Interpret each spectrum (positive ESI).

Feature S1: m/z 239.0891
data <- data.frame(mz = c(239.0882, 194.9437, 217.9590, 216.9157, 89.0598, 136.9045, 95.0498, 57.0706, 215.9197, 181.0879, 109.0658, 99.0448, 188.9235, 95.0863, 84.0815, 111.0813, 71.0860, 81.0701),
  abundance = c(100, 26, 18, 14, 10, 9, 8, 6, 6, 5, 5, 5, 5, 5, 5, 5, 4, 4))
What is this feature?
Low-mass fragments fit 111.0813 C7H11O+, 109.0658 C7H9O+, 99.0448 C5H7O2+, 95.0863 C7H11+, 95.0498 C6H7O+, 89.0598 C4H9O2+, 84.0815 C5H10N+, 81.0701 C6H9+, 71.0860 C5H11+, 57.0706 C4H9+. No formula scored well. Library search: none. Elutes at 1.0 min.

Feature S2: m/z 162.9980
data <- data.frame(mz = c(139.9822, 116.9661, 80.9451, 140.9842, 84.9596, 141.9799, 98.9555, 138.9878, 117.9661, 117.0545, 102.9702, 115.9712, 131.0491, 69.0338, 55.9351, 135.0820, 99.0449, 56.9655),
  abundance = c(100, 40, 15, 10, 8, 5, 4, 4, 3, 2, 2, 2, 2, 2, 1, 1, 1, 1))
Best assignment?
Likely inorganic or metal-containing ion. Elutes at 1.0 min.

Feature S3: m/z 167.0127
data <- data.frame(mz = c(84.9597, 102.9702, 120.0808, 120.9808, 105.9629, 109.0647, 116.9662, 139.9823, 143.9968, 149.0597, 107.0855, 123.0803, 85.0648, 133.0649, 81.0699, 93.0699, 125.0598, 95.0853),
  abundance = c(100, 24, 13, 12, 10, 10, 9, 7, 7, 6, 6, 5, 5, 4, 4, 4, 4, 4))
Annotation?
Likely inorganic or metal-containing ion. A better scan would help confirm this. Elutes at 1.0 min.

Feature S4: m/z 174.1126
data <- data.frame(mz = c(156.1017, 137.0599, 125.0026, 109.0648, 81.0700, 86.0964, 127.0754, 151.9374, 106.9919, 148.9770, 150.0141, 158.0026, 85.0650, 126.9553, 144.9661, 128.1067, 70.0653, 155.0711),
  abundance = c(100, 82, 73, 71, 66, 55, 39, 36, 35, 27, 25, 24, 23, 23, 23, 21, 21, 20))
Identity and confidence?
Likely formula C8H15NO3 ([M+H]+, ion C8H16NO3+). Elutes at 1.0 min.
Peak assignments: 70.0653: C4H8N+ | 81.0700: C6H9+ (loss of C2H7NO3) | 85.0650: C5H9O+ (loss of C3H7NO2) | 86.0964: C5H12N+ (loss of C3H4O3) | 109.0648: C7H9O+ (loss of CH7NO2) | 127.0754: C7H11O2+ (loss of CH5NO) | 128.1067: C7H14NO+ (loss of CH2O2) | 156.1017: C8H14NO2+ (loss of H2O)

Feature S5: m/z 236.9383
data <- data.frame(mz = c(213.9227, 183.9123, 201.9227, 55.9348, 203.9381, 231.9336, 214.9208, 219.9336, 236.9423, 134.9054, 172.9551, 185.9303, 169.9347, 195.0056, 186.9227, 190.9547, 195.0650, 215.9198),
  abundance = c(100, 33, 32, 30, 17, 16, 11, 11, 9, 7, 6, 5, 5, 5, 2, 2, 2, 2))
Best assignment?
Likely inorganic or metal-containing ion. Elutes at 1.1 min.

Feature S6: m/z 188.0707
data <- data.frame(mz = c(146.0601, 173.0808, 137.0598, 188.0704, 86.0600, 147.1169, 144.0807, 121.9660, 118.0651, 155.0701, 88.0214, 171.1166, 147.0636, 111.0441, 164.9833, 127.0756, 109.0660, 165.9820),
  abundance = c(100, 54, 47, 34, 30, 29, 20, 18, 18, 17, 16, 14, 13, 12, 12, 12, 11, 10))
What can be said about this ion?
The ion is C11H10NO2+. Elutes at 1.1 min.

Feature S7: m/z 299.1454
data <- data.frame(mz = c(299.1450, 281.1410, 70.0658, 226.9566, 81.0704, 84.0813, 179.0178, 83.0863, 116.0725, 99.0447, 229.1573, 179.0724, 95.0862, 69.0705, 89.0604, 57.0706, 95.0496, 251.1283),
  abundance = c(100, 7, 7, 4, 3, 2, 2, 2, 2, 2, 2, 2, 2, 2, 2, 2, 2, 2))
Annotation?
Low-mass fragments fit 95.0862 C7H11+, 89.0604 C4H9O2+, 84.0813 C5H10N+, 83.0863 C6H11+, 81.0704 C6H9+, 70.0658 C4H8N+, 69.0705 C5H9+, 57.0706 C4H9+. No formula scored well. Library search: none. Elutes at 1.1 min.

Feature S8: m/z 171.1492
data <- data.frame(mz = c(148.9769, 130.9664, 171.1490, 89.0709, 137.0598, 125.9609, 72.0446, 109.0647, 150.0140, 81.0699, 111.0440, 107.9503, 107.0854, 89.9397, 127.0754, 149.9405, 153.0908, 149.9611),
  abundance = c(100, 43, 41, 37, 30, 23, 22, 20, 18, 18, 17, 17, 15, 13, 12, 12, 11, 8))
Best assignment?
Best ion formula, uncertain: C9H19N2O+. A better scan would help confirm this. Some main peaks are unassigned, so the spectrum may be mixed. Elutes at 1.1 min.

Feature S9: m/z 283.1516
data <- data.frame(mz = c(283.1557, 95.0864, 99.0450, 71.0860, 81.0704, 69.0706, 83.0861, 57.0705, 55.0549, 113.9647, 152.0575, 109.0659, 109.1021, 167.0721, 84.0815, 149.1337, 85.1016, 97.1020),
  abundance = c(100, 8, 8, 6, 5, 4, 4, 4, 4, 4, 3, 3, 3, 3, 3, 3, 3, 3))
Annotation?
Low-mass fragments fit 109.1021 C8H13+, 99.0450 C5H7O2+, 97.1020 C7H13+, 95.0864 C7H11+, 85.1016 C6H13+, 84.0815 C5H10N+, 83.0861 C6H11+, 81.0704 C6H9+, 71.0860 C5H11+, 69.0706 C5H9+, 57.0705 C4H9+, 55.0549 C4H7+. No formula scored well. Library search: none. Elutes at 1.1 min.

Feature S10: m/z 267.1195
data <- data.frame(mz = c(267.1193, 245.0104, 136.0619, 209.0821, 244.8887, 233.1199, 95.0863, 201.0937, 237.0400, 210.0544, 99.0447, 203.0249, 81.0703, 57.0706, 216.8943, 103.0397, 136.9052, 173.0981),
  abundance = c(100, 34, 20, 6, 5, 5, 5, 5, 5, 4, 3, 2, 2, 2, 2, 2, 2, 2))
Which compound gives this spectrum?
Best ion formula, uncertain: C12H20NaO5+. A better scan would help confirm this. Elutes at 1.1 min.

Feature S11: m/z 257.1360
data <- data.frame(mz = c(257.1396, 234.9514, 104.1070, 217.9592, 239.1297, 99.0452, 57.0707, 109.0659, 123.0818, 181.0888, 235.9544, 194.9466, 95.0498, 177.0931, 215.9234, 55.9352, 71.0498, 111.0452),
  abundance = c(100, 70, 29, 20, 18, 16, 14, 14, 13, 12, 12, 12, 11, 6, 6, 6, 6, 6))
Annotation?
Low-mass fragments fit 104.1070 C5H14NO+, 57.0707 C4H9+. No formula scored well. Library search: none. Elutes at 1.1 min.

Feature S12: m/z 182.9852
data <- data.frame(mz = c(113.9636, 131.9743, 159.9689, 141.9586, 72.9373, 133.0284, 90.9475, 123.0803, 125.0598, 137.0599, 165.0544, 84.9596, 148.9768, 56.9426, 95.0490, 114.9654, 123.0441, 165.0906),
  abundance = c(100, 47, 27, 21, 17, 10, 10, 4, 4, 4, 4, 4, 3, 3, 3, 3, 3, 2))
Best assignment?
Likely inorganic or metal-containing ion. Elutes at 1.2 min.

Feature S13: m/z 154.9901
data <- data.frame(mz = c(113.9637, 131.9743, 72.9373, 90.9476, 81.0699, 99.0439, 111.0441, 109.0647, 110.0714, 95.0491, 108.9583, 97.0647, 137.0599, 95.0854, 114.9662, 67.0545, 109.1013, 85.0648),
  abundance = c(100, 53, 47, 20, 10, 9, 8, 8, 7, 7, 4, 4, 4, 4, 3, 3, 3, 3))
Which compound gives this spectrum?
Likely inorganic or metal-containing ion. Elutes at 1.2 min.

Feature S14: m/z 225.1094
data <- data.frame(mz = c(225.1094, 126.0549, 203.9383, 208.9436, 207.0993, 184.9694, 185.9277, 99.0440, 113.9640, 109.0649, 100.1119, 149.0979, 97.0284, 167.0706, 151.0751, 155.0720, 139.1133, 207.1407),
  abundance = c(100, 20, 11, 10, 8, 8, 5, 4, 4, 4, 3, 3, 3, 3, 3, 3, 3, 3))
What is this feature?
Best ion formula, uncertain: C10H18NaO4+. A better scan would help confirm this. Elutes at 1.2 min.

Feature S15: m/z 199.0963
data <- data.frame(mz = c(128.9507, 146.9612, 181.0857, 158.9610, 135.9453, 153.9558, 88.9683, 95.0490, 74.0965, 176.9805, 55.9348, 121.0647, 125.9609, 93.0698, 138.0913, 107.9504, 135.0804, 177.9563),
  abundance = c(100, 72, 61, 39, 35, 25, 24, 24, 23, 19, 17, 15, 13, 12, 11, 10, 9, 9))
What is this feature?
The ion is C10H15O4+. A better scan would help confirm this. Some main peaks are unassigned, so the spectrum may be mixed. Elutes at 1.2 min.

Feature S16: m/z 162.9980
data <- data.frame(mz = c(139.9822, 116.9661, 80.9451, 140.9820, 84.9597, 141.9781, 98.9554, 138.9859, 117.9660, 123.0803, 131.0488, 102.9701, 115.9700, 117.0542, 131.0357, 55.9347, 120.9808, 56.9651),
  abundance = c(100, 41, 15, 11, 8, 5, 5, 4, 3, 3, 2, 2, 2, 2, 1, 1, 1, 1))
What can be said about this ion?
Likely inorganic or metal-containing ion. Elutes at 1.2 min.

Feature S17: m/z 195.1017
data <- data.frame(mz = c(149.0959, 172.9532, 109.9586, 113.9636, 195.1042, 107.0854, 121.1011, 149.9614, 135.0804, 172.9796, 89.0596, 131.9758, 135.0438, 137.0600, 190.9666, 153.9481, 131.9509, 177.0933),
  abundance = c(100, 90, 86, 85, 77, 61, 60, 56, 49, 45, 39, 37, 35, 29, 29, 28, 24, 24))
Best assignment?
Mass differences fit C2H4O2 to 135.0804. Low-mass fragments fit 107.0854 C8H11+, 89.0596 C4H9O2+. No formula scored well. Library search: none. Elutes at 1.2 min.

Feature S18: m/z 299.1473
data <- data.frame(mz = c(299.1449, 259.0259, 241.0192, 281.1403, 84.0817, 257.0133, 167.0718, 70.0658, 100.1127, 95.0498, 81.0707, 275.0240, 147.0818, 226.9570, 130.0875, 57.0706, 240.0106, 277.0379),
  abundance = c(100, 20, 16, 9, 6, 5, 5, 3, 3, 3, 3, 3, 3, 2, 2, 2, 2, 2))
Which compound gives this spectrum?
Low-mass fragments fit 130.0875 C6H12NO2+, 100.1127 C6H14N+, 95.0498 C6H7O+, 84.0817 C5H10N+, 81.0707 C6H9+, 70.0658 C4H8N+, 57.0706 C4H9+. No formula scored well. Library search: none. Elutes at 1.2 min.

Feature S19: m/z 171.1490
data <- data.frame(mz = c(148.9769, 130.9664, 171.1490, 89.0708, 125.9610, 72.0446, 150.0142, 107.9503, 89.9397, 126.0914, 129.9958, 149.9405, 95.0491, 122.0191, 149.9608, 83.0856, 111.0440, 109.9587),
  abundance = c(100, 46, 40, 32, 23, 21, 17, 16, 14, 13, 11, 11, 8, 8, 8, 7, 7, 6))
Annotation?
Best ion formula, uncertain: C9H19N2O+. A better scan would help confirm this. Some main peaks are unassigned, so the spectrum may be mixed. Elutes at 1.3 min.

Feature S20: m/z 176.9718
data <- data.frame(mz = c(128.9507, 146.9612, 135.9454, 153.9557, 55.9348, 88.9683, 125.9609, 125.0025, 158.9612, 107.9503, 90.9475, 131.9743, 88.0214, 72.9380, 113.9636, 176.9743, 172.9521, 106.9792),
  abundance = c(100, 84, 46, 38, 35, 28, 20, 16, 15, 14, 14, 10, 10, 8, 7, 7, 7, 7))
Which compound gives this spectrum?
Likely inorganic or metal-containing ion. Elutes at 1.3 min.

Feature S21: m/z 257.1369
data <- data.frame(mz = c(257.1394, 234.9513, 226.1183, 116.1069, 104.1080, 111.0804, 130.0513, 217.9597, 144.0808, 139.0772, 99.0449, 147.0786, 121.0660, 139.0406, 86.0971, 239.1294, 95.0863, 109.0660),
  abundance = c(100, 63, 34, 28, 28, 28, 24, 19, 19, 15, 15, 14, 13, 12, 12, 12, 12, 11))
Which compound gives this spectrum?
Mass differences fit C6H10O4 to 111.0804. Low-mass fragments fit 144.0808 C10H10N+, 104.1080 C5H14NO+, 95.0863 C7H11+, 86.0971 C5H12N+. No formula scored well. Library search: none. Elutes at 1.3 min.

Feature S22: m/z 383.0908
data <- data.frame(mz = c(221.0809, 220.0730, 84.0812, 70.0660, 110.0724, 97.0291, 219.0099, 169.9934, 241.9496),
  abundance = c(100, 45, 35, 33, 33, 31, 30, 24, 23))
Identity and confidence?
Low-mass fragments fit 97.0291 C5H5O2+, 84.0812 C5H10N+, 70.0660 C4H8N+. Formula candidates: C16H19N2O7S+, score 0.48. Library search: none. Elutes at 1.3 min.

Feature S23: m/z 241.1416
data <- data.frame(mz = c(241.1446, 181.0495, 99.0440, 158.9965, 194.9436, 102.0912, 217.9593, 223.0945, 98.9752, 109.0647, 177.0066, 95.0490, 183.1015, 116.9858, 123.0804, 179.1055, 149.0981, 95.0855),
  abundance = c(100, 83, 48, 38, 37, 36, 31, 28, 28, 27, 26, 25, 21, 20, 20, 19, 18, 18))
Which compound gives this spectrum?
Low-mass fragments fit 95.0855 C7H11+. No formula scored well. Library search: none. Elutes at 1.4 min.

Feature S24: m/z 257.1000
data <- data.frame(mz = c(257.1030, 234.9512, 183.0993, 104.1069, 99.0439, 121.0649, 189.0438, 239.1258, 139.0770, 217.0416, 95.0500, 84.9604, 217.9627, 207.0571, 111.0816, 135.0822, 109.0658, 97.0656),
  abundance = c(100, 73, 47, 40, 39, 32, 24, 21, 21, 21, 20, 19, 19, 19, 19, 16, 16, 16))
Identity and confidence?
Mass differences fit C2H2O3 to 183.0993. Low-mass fragments fit 111.0816 C7H11O+, 104.1069 C5H14NO+, 97.0656 C6H9O+, 95.0500 C6H7O+. No formula scored well. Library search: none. Elutes at 1.4 min.

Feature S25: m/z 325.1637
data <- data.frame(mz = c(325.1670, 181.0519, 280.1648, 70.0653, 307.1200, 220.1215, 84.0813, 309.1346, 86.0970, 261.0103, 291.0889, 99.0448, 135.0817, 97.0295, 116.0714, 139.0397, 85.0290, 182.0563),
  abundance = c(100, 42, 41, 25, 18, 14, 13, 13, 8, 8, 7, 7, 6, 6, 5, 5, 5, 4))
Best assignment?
Low-mass fragments fit 116.0714 C5H10NO2+, 99.0448 C5H7O2+, 97.0295 C5H5O2+, 86.0970 C5H12N+, 85.0290 C4H5O2+, 84.0813 C5H10N+, 70.0653 C4H8N+. No formula scored well. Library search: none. Elutes at 1.4 min.

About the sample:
Source: Homo sapiens
MS platform: Q Exactive
Preparation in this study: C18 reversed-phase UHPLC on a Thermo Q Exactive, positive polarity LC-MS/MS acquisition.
Method: C18 RP-UHPLC, positive mode, Q Exactive
Material: feces
Title: ONR HumanStudy
Keywords: Sleep
